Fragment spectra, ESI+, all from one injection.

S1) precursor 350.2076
- ++++ (70-100%): 70.0655 [C4H8N+] / 120.0809 [C8H10N+]
- +++ (30-70%): 72.0811 [C4H10N+] / 180.1021 [C10H14NO2+] / 217.1339 [C13H17N2O+]
- ++ (10-30%): 86.0965 [C5H12N+] / 143.1181 [C7H15N2O+] / 191.1181 [C11H15N2O+] / 245.1288 [C14H17N2O2+]
- + (0-10%): 84.0808 [C5H10N+] / 110.0714 [C5H8N3+] / 129.1025 [C6H13N2O+] / 171.1132 [C8H15N2O2+] / 219.1131 [C12H15N2O2+] / 253.1189 [C12H17N2O4+ loss of C6H11N]
Interpretation: Tentatively Leu-Ala-Phe, CC(C)CC(N)C(=O)NC(C)C(=O)NC(Cc1ccccc1)C(=O)O or a related isomer (C18H27N3O4, [M+H]+). Eluted at 3.0 min.

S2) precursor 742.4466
- ++++ (70-100%): 86.0966 [C5H12N+]
- ++ (10-30%): 70.0655 [C4H8N+] / 84.0446 [C4H6NO+] / 101.0711 [C4H9N2O+] / 129.0660 [C5H9N2O2+] / 131.1181 [C6H15N2O+] / 146.0926 [C5H12N3O2+] / 225.1234 [C11H17N2O3+] / 239.1140 [C10H15N4O3+] / 240.0981 [C10H14N3O4+] / 242.1501 [C11H20N3O3+] / 257.1248 [C10H17N4O4+] / 353.1831 [C16H25N4O5+] / 370.2091 [C16H28N5O5+]
- + (0-10%): 72.0812 [C4H10N+] / 84.0810 [C5H10N+] / 110.0715 [C5H8N3+] / 128.0822 [C5H10N3O+] / 129.1025 [C6H13N2O+] / 132.1022 [C6H14NO2+] / 136.0759 [C8H10NO+] / 183.1497 [C10H19N2O+] / 197.1283 [C10H17N2O2+] / 211.1192 [C9H15N4O2+] / 211.1445 [C11H19N2O2+] / 212.1035 [C9H14N3O3+] / 214.1554 [C10H20N3O2+] / 245.1863 [C12H25N2O3+] / 352.1998 / 368.1569 [C15H22N5O6+] / 483.2923 [C22H39N6O6+] / 498.2653 / 611.3509
Interpretation: Ion formula probably C38H60N7O8+. A better scan would help confirm this. Eluted at 2.9 min.

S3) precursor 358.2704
- ++++ (70-100%): 86.0966 [C5H12N+]
- +++ (30-70%): 199.1807 [C11H23N2O+]
- ++ (10-30%): 70.0655 [C4H8N+] / 227.1759 [C12H23N2O2+]
- + (0-10%): 245.1863 [C12H25N2O3+]
Interpretation: C18H36N3O4+; most likely C18H35N3O4 as [M+H]+. No structure assigned. Eluted at 3.1 min.
Candidates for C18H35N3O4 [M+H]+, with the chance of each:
0.15 Leu-leu-leu, CC(C)CC(N)C(=O)NC(CC(C)C)C(=O)NC(CC(C)C)C(=O)O
0.04 Ile-Ile-Ile, CCC(C)C(N)C(=O)NC(C(=O)NC(C(=O)O)C(C)CC)C(C)CC
0.81 other

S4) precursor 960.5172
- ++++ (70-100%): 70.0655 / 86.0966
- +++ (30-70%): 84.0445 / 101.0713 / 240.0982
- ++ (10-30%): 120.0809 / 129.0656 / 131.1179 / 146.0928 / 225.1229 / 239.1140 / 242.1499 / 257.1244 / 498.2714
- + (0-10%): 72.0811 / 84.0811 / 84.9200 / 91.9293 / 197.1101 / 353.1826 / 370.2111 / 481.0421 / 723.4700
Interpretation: Small ions: 146.0928 C5H12N3O2+, 131.1179 C6H15N2O+, 129.0656 C5H9N2O2+, 120.0809 C8H10N+, 101.0713 C4H9N2O+, 86.0966 C5H12N+, 84.0811 C5H10N+, 84.0445 C4H6NO+, 72.0811 C4H10N+, 70.0655 C4H8N+. Eluted at 3.1 min.

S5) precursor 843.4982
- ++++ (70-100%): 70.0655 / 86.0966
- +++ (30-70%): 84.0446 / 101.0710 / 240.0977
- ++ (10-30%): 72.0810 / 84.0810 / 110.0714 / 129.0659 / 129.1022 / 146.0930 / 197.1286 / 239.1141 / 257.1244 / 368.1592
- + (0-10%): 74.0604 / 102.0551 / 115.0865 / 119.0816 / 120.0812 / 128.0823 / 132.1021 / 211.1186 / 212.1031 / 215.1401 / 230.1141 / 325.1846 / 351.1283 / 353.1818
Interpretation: Small ions: 129.1022 C6H13N2O+, 129.0659 C5H9N2O2+, 128.0823 C5H10N3O+, 110.0714 C5H8N3+, 101.0710 C4H9N2O+, 86.0966 C5H12N+, 84.0810 C5H10N+, 84.0446 C4H6NO+, 74.0604 C3H8NO+, 72.0810 C4H10N+, 70.0655 C4H8N+. Eluted at 2.9 min.

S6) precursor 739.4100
- ++++ (70-100%): 70.0655 [C4H8N+] / 86.0966 [C5H12N+]
- +++ (30-70%): 72.0812 [C4H10N+] / 84.0446 [C4H6NO+] / 129.1024 [C6H13N2O+]
- ++ (10-30%): 84.0811 [C5H10N+] / 101.0711 [C4H9N2O+] / 110.0715 [C5H8N3+] / 120.0809 [C8H10N+] / 129.0660 [C5H9N2O2+] / 239.1146 [C10H15N4O3+] / 240.0975 / 242.1497 [C11H20N3O3+] / 257.1253
- + (0-10%): 60.0448 [C2H6NO+] / 74.0604 [C3H8NO+] / 102.0553 [C4H8NO2+] / 115.0867 [C5H11N2O+] / 131.1179 [C6H15N2O+] / 136.0761 [C8H10NO+] / 146.0930 [C5H12N3O2+] / 368.1566 [C15H22N5O6+] / 385.1839
Interpretation: Ion formula probably C35H56N8NaO8+. Another ion of the same compound would help confirm this. Eluted at 3.1 min.

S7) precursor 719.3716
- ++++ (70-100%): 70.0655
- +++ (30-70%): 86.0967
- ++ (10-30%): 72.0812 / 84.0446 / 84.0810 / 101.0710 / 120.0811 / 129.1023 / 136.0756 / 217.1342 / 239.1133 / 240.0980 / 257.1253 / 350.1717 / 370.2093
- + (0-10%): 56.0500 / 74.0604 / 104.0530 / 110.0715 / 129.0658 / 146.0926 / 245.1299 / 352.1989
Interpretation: Small ions: 146.0926 C5H12N3O2+, 136.0756 C8H10NO+, 129.1023 C6H13N2O+, 129.0658 C5H9N2O2+, 120.0811 C8H10N+, 110.0715 C5H8N3+, 101.0710 C4H9N2O+, 86.0967 C5H12N+, 84.0810 C5H10N+, 84.0446 C4H6NO+, 74.0604 C3H8NO+, 72.0812 C4H10N+, 70.0655 C4H8N+. Eluted at 3.0 min.

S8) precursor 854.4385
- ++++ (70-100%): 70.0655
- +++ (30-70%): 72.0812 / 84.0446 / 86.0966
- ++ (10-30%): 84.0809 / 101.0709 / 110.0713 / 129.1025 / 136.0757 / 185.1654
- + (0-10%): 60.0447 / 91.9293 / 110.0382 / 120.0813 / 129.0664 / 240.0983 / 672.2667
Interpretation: Small ions: 136.0757 C8H10NO+, 129.1025 C6H13N2O+, 129.0664 C5H9N2O2+, 120.0813 C8H10N+, 110.0713 C5H8N3+, 101.0709 C4H9N2O+, 86.0966 C5H12N+, 84.0809 C5H10N+, 84.0446 C4H6NO+, 72.0812 C4H10N+, 70.0655 C4H8N+, 60.0447 C2H6NO+. Eluted at 3.0 min.

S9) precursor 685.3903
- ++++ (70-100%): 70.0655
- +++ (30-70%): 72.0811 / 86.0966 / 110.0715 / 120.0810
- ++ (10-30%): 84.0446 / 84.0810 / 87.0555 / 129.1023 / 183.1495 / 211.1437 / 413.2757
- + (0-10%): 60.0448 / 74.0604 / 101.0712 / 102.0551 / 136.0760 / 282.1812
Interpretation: Small ions: 136.0760 C8H10NO+, 129.1023 C6H13N2O+, 120.0810 C8H10N+, 110.0715 C5H8N3+, 102.0551 C4H8NO2+, 101.0712 C4H9N2O+, 87.0555 C3H7N2O+, 86.0966 C5H12N+, 84.0810 C5H10N+, 84.0446 C4H6NO+, 74.0604 C3H8NO+, 72.0811 C4H10N+, 70.0655 C4H8N+, 60.0448 C2H6NO+. Eluted at 3.1 min.

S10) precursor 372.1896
- ++++ (70-100%): 372.1900 [C18H27N3NaO4+ precursor]
- +++ (30-70%): 86.0966 [C5H12N+]
- ++ (10-30%): 70.0655 [C4H8N+]
- + (0-10%): 69.0701 [C5H9+] / 72.0812 [C4H10N+] / 84.0446 [C4H6NO+] / 84.0809 [C5H10N+] / 110.0712 [C5H8N3+] / 120.0811 [C8H10N+] / 129.1023 [C6H13N2O+] / 136.0756 [C8H10NO+] / 228.1341 [C10H18N3O3+] / 260.1601 [C11H22N3O4+]
Interpretation: Tentatively Ala-Leu-Phe, CC(C)CC(NC(=O)C(C)N)C(=O)NC(Cc1ccccc1)C(=O)O or a related isomer (C18H27N3O4, [M+Na]+). Another ion of the same compound would help confirm this. Eluted at 3.0 min.

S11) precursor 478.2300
- ++++ (70-100%): 86.0966 [C5H12N+]
- +++ (30-70%): 70.0655 [C4H8N+] / 72.0811 [C4H10N+] / 84.0810 [C5H10N+] / 120.0809 [C8H10N+] / 129.1024 [C6H13N2O+]
- ++ (10-30%): 84.0446 [C4H6NO+] / 110.0714 [C5H8N3+] / 187.1443 [C9H19N2O2+]
- + (0-10%): 55.0547 [C4H7+] / 56.0500 [C3H6N+] / 60.0449 [C2H6NO+] / 74.0603 [C3H8NO+] / 87.0555 [C3H7N2O+] / 87.0998 / 101.0713 [C4H9N2O+] / 102.0551 [C4H8NO2+] / 116.0712 [C5H10NO2+] / 130.1057 / 136.0762 [C8H10NO+] / 141.1026 [C7H13N2O+] / 147.0763 [C5H11N2O3+] / 185.1651 [C10H21N2O+] / 215.1394 [C10H19N2O3+] / 217.1336 [C13H17N2O+] / 263.1390 [C14H19N2O3+]
Interpretation: C22H32N5O7+; most likely C22H31N5O7 as [M+H]+. No structure assigned. Class: Polypeptides. A better scan would help confirm this. Eluted at 3.0 min.
Candidates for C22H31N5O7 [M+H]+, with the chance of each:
0.20 NC(=O)CCC(NC(=O)C(CO)NC(=O)C(Cc1ccccc1)NC(=O)C1CCCN1)C(=O)O (in silico)
0.80 other

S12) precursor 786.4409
- ++++ (70-100%): 70.0655 [C4H8N+]
- ++ (10-30%): 86.0966 [C5H12N+] / 98.0602 [C5H8NO+] / 136.0759 [C8H10NO+] / 183.1495 [C10H19N2O+] / 203.1027 [C8H15N2O4+] / 211.1444 [C11H19N2O2+] / 233.1288 [C13H17N2O2+] / 261.1235 [C14H17N2O3+] / 358.1762 [C19H24N3O4+] / 443.2655 / 471.2609 / 584.3451
- + (0-10%): 72.0811 [C4H10N+] / 126.0551 [C6H8NO2+] / 167.1182 [C9H15N2O+] / 195.1127 [C10H15N2O2+] / 308.1962 / 374.2075 [C20H28N3O4+] / 556.3493
Interpretation: C39H60N7O10+; most likely C39H59N7O10 as [M+H]+. No structure assigned. Eluted at 3.1 min.

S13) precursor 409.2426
- ++++ (70-100%): 409.2427 [C18H34N4NaO5+ precursor]
- +++ (30-70%): 86.0966 [C5H12N+]
- ++ (10-30%): 70.0655 [C4H8N+] / 72.0811 [C4H10N+] / 84.0810 [C5H10N+] / 120.0809 [C8H10N+] / 129.1023 [C6H13N2O+]
- + (0-10%): 56.0498 [C3H6N+] / 74.0602 [C3H8NO+] / 84.0446 [C4H6NO+] / 87.1000 / 102.0551 [C4H8NO2+] / 110.0713 [C5H8N3+] / 121.0844 / 136.0758 [C8H10NO+] / 166.0864 [C9H12NO2+] / 180.1019 [C10H14NO2+] / 201.1238 [C9H17N2O3+] / 229.1183 [C10H17N2O4+] / 249.1234 / 391.2325 [C18H32N4NaO4+ loss of H2O]
Interpretation: Ion formula probably C18H34N4NaO5+. Another ion of the same compound would help confirm this. Eluted at 3.1 min.

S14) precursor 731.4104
- ++++ (70-100%): 70.0655 [C4H8N+]
- +++ (30-70%): 217.1340 [C13H17N2O+] / 261.1197 [C9H17N4O5+] / 505.2410 [C23H33N6O7+]
- ++ (10-30%): 86.0966 [C5H12N+] / 120.0810 [C8H10N+] / 147.0766 [C5H11N2O3+] / 244.0930 [C9H14N3O5+] / 245.1288 [C14H17N2O2+] / 359.1723
- + (0-10%): 72.0811 [C4H10N+] / 84.0446 [C4H6NO+] / 84.0810 [C5H10N+] / 101.0712 [C4H9N2O+] / 110.0713 [C5H8N3+] / 129.1024 [C6H13N2O+] / 130.0501 [C5H8NO3+] / 133.0610 [C4H9N2O3+] / 199.1807 [C11H23N2O+] / 202.0825 [C7H12N3O4+] / 226.0826 [C9H12N3O4+] / 227.0665 [C9H11N2O5+] / 227.1755 [C12H23N2O2+] / 262.1190 [C13H16N3O3+] / 360.1534 / 377.1809 / 488.2149 [C23H30N5O7+] / 506.2438
Interpretation: Ion formula probably C35H55N8O9+. Eluted at 3.1 min.

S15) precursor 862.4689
- ++++ (70-100%): 70.0655 [C4H8N+]
- +++ (30-70%): 72.0811 [C4H10N+] / 86.0966 [C5H12N+] / 129.1025 [C6H13N2O+]
- ++ (10-30%): 84.0446 [C4H6NO+] / 84.0809 [C5H10N+] / 120.0807 [C8H10N+] / 141.1025 [C7H13N2O+] / 157.0973 [C7H13N2O2+] / 157.1350 / 169.0975 [C8H13N2O2+] / 185.0925 [C8H13N2O3+] / 267.1344 [C13H19N2O4+] / 435.2234
- + (0-10%): 55.0547 [C4H7+] / 71.0687 / 74.0602 [C3H8NO+] / 101.0711 [C4H9N2O+] / 110.0715 [C5H8N3+] / 136.0762 [C8H10NO+] / 166.0865 [C9H12NO2+] / 185.1287 [C9H17N2O2+] / 186.1240 [C8H16N3O2+] / 187.1083 [C8H15N2O3+] / 226.1195 [C10H16N3O3+] / 242.1509 [C11H20N3O3+] / 244.1291 [C10H18N3O4+] / 270.1451 [C12H20N3O4+] / 357.1776
Interpretation: Ion formula probably C40H64N9O12+. Eluted at 3.1 min.

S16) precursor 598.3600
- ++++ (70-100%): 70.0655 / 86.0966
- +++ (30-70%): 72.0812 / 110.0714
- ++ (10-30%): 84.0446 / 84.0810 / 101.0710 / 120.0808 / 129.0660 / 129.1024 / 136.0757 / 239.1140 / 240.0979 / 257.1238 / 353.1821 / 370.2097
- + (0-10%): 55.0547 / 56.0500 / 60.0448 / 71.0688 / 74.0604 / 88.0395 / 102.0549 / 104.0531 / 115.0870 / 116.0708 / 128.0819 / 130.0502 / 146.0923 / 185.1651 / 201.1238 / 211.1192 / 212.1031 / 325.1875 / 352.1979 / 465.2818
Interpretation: Formula candidates: C32H48N5O6+ (100% of fragment height). Small ions: 146.0923 C5H12N3O2+, 136.0757 C8H10NO+, 129.1024 C6H13N2O+, 129.0660 C5H9N2O2+, 128.0819 C5H10N3O+, 120.0808 C8H10N+, 116.0708 C5H10NO2+, 115.0870 C5H11N2O+, 110.0714 C5H8N3+, 102.0549 C4H8NO2+, 101.0710 C4H9N2O+, 88.0395 C3H6NO2+, 86.0966 C5H12N+, 84.0810 C5H10N+, 84.0446 C4H6NO+, 74.0604 C3H8NO+, 72.0812 C4H10N+, 70.0655 C4H8N+, 60.0448 C2H6NO+, 56.0500 C3H6N+. Eluted at 3.0 min.

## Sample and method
Species: Mus musculus
Mass spectrometer: Q Exactive
Study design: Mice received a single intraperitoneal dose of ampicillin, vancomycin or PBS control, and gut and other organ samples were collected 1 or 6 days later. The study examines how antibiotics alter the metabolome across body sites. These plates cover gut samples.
Run details: method: reverse phase C18, positive ESI, Q Exactive; extract: methanol-water (1:1)
Project: ABX 3D Mouse Plates 1-16
